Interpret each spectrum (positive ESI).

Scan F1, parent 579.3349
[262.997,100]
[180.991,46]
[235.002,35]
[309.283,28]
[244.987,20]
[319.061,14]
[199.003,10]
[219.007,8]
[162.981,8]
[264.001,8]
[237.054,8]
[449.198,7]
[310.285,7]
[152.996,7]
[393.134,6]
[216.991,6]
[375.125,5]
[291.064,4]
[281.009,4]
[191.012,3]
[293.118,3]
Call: Best ion formula, uncertain: C28H52O10P+. This scan alone may not settle the call. Retention time: 8.3 min.

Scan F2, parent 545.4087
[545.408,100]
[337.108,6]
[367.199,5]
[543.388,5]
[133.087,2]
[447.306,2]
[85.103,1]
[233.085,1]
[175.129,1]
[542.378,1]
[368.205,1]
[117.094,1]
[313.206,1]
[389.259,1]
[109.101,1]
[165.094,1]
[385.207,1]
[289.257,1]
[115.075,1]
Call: Best ion formula, uncertain: C28H58NaO8+. Another ion of the same compound would help confirm this. Retention time: 7.9 min.

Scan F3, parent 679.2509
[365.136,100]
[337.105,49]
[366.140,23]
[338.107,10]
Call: Candidate ion formulas, none certain: C29H43O18+ 0.08. Retention time: 9.0 min.

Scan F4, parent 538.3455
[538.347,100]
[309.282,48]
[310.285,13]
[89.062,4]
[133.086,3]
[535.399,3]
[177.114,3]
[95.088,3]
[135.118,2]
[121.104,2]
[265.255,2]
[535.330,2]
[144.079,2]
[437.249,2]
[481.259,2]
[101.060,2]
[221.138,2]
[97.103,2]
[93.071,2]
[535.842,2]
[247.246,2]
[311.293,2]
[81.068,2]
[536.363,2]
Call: Small ions: 95.088 C7H11+, 89.062 C4H9O2+. Retention time: 8.3 min.

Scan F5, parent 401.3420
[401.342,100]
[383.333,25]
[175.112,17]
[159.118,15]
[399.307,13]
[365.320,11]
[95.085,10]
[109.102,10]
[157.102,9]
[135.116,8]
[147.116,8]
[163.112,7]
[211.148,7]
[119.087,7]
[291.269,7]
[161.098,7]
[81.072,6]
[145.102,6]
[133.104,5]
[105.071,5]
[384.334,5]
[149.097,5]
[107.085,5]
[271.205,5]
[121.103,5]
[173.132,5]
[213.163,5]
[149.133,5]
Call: Ion C27H45O2+, likely [M+H]+ of C27H44O2; structure open. Likely class: Steroids and steroid derivatives. This scan alone may not settle the call. Retention time: 8.9 min.
Peak assignments: 95.085 C7H11+; 105.071 C8H9+; 107.085 C8H11+; 109.102 C8H13+; 119.087 C9H11+; 121.103 C9H13+; 135.116 C10H15+; 145.102 C11H13+; 147.116 C11H15+; 149.097 C10H13O+; 149.133 C11H17+; 157.102 C12H13+; 159.118 C12H15+; 161.098 C11H13O+; 163.112 C11H15O+; 173.132 C13H17+; 175.112 C12H15O+; 211.148 C16H19+ loss of C11H26O2; 213.163 C16H21+ loss of C11H24O2; 271.205 C19H27O+ loss of C8H18O; 291.269 C20H35O+ loss of C7H10O; 365.320 C27H41+ loss of 2 H2O; 383.333 C27H43O+ loss of H2O; 401.342 C27H45O2+ precursor
Chance of each structure for C27H44O2 [M+H]+: 7-Oxocholesterol, CC(C)CCCC(C)C1CCC2C3C(=O)C=C4CC(O)CCC4(C)C3CCC12C: 0.46; CC(C)CCCC(C)C1CC(O)C2C3CC=C4CC(=O)CCC4(C)C3CCC12C: 0.09; CC(C)CCCC(C)C1CCC2C3=C(C(=O)CC21C)C1(C)CCC(O)CC1CC3: 0.05; CC(C)CCCC(C)C1CCC2C3C(=O)C=C4CCCC(O)C4(C)C3CCC12C: 0.03; not listed: 0.37

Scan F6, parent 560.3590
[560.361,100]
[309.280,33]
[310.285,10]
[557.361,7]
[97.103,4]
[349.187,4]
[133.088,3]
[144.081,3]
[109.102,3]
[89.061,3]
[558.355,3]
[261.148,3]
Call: Candidate ion formulas, none certain: C32H50NO7+ 0.21. Small ions: 97.103 C7H13+, 89.061 C4H9O2+. Retention time: 8.3 min.

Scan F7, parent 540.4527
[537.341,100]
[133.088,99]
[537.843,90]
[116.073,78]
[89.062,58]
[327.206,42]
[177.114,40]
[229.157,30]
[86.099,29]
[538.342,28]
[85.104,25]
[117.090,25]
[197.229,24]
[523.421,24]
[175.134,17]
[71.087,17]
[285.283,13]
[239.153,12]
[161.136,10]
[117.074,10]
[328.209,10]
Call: Best ion formula, uncertain: C28H62NO8+. This scan alone may not settle the call. Retention time: 7.9 min.
Peak assignments: 71.087 C5H11+; 117.090 C6H13O2+; 175.134 C9H19O3+; 197.229 C14H29+; 229.157 C16H21O+; 327.206 C14H31O8+; 523.421 C28H59O8+ loss of NH3

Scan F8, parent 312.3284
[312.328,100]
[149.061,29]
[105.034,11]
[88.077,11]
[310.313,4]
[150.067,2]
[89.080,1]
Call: Ion formula C20H42NO+; adduct and structure open. This scan alone may not settle the call. Retention time: 8.9 min.

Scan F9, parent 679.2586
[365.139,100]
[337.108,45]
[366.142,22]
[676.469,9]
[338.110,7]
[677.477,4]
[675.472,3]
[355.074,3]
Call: Candidate ion formulas, none certain: C33H43O15+ 0.25. Retention time: 8.4 min.

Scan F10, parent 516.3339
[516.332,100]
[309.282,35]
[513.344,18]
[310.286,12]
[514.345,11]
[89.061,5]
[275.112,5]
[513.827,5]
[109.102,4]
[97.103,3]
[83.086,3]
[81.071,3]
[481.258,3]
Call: Small ions: 97.103 C7H13+, 89.061 C4H9O2+, 83.086 C6H11+, 81.071 C6H9+. Retention time: 8.3 min.

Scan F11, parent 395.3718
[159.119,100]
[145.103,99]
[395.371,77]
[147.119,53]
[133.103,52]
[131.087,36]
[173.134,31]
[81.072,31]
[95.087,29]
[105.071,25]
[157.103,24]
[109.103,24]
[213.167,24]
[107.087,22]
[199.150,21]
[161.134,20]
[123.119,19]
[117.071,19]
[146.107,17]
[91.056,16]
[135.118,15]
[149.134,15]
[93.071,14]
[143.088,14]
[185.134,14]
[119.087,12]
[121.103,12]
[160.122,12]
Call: Best ion formula, uncertain: C29H47+. This scan alone may not settle the call. Retention time: 7.9 min.
Peak assignments: 81.072 C6H9+; 91.056 C7H7+; 93.071 C7H9+; 95.087 C7H11+; 105.071 C8H9+; 107.087 C8H11+; 109.103 C8H13+; 117.071 C9H9+; 119.087 C9H11+; 121.103 C9H13+; 123.119 C9H15+; 131.087 C10H11+; 133.103 C10H13+; 135.118 C10H15+; 143.088 C11H11+; 145.103 C11H13+; 147.119 C11H15+; 149.134 C11H17+; 157.103 C12H13+; 159.119 C12H15+; 161.134 C12H17+; 173.134 C13H17+; 185.134 C14H17+; 199.150 C15H19+ loss of C14H28; 213.167 C16H21+ loss of C13H26; 395.371 C29H47+ precursor

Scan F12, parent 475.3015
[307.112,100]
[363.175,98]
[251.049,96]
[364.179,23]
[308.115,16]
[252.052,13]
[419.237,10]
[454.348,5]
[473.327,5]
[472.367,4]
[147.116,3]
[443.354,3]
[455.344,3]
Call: Ion C28H44O4P+, likely [M+H]+ of C28H43O4P; structure open. Likely class: Organic phosphoric acids and derivatives. Retention time: 8.1 min.
Peak assignments: 307.112 C16H20O4P+ loss of C12H24; 363.175 C20H28O4P+ loss of C8H16; 419.237 C24H36O4P+ loss of C4H8
Chance of each structure for C28H43O4P [M+H]+: bis(2,4-ditert-butylphenyl) hydrogen phosphate, CC(C)(C)c1ccc(OP(=O)(O)Oc2ccc(C(C)(C)C)cc2C(C)(C)C)c(C(C)(C)C)c1: 0.30; bis(2,6-ditert-butylphenyl) hydrogen phosphate, CC(C)(C)c1cccc(C(C)(C)C)c1OP(=O)(O)Oc1c(C(C)(C)C)cccc1C(C)(C)C: 0.07; CC(C)(C)CC(C)(C)c1ccc(OP(=O)(O)Oc2ccc(C(C)(C)CC(C)(C)C)cc2)cc1: 0.04; bis(3,5-ditert-butylphenyl) hydrogen phosphate, CC(C)(C)c1cc(OP(=O)(O)Oc2cc(C(C)(C)C)cc(C(C)(C)C)c2)cc(C(C)(C)C)c1: 0.03; not listed: 0.56

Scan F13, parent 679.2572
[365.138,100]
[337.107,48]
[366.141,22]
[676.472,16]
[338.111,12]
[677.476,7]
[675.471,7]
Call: Candidate ion formulas, none certain: C33H43O15+ 0.31; C31H44NaO15+ 0.11; C40H39O10+ 0.09. Retention time: 8.3 min.

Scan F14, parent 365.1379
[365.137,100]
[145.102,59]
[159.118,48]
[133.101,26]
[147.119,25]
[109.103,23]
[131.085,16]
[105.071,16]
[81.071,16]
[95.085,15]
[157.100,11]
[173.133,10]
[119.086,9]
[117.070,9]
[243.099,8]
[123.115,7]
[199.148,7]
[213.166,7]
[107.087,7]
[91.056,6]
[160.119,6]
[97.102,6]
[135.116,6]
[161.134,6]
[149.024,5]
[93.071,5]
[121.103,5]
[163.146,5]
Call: Best ion formula, uncertain: C22H21O5+. Retention time: 8.8 min.
Peak assignments: 81.071 C6H9+; 91.056 C7H7+; 93.071 C7H9+; 95.085 C7H11+; 97.102 C7H13+; 105.071 C8H9+; 107.087 C8H11+; 109.103 C8H13+; 117.070 C9H9+; 119.086 C9H11+; 131.085 C10H11+; 133.101 C10H13+; 135.116 C10H15+; 145.102 C11H13+; 147.119 C11H15+; 149.024 C8H5O3+; 157.100 C12H13+; 159.118 C12H15+; 365.137 C22H21O5+ precursor

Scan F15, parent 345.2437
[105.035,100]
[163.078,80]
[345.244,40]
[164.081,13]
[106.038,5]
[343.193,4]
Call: Best ion formula, uncertain: C20H34NaO3+. Another ion of the same compound would help confirm this. Retention time: 8.0 min.
Peak assignments: 105.035 C7H5O+; 163.078 C10H11O2+ loss of C10H23NaO; 345.244 C20H34NaO3+ precursor

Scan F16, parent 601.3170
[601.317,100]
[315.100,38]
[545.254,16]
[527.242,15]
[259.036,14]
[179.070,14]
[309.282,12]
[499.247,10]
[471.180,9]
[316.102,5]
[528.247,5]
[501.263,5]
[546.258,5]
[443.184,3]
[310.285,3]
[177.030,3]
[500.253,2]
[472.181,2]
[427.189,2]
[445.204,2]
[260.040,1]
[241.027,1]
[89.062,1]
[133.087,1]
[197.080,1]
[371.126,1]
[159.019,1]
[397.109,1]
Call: Ion C28H51NaO10P+, likely [M+Na]+ of C28H51O10P; structure open. This scan alone may not settle the call. Retention time: 8.2 min.
Peak assignments: 309.282 C20H37O2+; 427.189 C19H33NaO7P+ loss of C9H18O3; 443.184 C19H33NaO8P+ loss of C9H18O2; 471.180 C20H33NaO9P+ loss of C8H18O; 527.242 C24H41NaO9P+ loss of C4H10O; 545.254 C24H43NaO10P+ loss of C4H8; 601.317 C28H51NaO10P+ precursor

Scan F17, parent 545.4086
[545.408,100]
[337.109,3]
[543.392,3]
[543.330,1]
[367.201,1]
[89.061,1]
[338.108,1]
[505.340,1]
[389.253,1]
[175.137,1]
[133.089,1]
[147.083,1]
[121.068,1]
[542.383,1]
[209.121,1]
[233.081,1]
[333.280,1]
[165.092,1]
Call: Best ion formula, uncertain: C28H58NaO8+. Another ion of the same compound would help confirm this. Retention time: 8.0 min.

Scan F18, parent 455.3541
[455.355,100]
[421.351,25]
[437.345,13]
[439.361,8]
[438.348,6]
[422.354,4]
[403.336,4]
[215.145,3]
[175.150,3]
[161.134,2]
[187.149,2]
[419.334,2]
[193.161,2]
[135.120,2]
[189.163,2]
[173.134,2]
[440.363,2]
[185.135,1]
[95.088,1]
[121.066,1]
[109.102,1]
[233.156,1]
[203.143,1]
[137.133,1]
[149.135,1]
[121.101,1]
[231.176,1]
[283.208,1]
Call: Ion C30H47O3+, likely [M+H]+ of C30H46O3; structure open. Retention time: 8.1 min.

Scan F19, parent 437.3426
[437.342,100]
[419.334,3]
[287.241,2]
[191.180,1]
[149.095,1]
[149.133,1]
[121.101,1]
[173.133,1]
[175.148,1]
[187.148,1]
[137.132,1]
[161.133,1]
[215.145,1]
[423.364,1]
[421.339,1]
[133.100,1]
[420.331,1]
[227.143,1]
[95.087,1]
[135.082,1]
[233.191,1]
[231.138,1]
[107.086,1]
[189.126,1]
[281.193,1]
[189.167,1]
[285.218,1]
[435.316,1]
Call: Ion C30H45O2+, likely [M+H]+ of C30H44O2; structure open. Likely class: Prenol lipids. Retention time: 8.9 min.
Peak assignments: 95.087 C7H11+; 107.086 C8H11+; 121.101 C9H13+; 133.100 C10H13+; 135.082 C9H11O+; 137.132 C10H17+; 149.095 C10H13O+; 149.133 C11H17+; 161.133 C12H17+; 173.133 C13H17+; 175.148 C13H19+; 187.148 C14H19+; 189.126 C13H17O+; 191.180 C14H23+; 215.145 C15H19O+; 227.143 C16H19O+; 231.138 C15H19O2+; 233.191 C16H25O+; 281.193 C20H25O+ loss of C10H20O; 419.334 C30H43O+ loss of H2O; 437.342 C30H45O2+ precursor
Chance of each structure for C30H44O2 [M+H]+: CC1CCC2(C)CCC3(C)C(=CC(=O)C4C5(C)C=CC(=O)C(C)(C)C5CCC43C)C2C1C (in silico): 0.14; CC1(C)CCC2(C)CCC3(C)C(=CC(=O)C4C5(C)C=CC(=O)C(C)(C)C5CCC43C)C2C1 (in silico): 0.08; CC1(C)CCC2(C)CCC3(C)C(C(=O)C=C4C5(C)C=CC(=O)C(C)(C)C5CCC43C)C2C1: 0.05; not listed: 0.73

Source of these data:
Sample origin: Homo sapiens
Acquired on: maXis
Preparation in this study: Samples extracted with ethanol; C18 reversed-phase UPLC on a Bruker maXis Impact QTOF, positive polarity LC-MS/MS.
Method: C18 RP-UPLC maXis Impact positive mode
Clinical group: healthy late preterm infant
Material: feces
Repository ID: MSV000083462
